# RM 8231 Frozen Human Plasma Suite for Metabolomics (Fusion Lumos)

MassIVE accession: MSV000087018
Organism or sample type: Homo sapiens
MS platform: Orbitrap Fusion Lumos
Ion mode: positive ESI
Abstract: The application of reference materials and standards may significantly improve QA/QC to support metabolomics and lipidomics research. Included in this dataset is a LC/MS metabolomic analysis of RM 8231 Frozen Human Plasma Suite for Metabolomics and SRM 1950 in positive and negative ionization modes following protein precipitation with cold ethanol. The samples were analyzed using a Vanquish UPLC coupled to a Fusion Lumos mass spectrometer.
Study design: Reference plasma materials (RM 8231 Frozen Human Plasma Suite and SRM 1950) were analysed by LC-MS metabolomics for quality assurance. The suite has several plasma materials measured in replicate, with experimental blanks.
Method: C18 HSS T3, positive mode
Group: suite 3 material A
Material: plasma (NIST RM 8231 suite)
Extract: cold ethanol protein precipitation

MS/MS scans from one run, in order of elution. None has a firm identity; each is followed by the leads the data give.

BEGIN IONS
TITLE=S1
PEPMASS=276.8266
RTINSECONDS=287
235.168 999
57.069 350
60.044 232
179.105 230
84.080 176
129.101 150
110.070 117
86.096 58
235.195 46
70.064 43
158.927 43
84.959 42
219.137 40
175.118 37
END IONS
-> By mass alone: 60.044 C2H6NO+, 57.069 C4H9+.

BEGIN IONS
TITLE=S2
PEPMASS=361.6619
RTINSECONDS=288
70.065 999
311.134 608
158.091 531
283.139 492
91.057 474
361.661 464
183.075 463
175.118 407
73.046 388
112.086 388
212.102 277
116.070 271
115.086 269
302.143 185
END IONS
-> By mass alone: 158.091 C6H12N3O2+, 116.070 C5H10NO2+, 115.086 C5H11N2O+, 112.086 C5H10N3+, 70.065 C4H8N+.

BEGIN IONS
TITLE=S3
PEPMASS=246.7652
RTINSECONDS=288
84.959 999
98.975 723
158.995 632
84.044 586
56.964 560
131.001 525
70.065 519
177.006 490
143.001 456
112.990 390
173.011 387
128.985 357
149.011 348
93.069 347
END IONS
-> Unassigned.
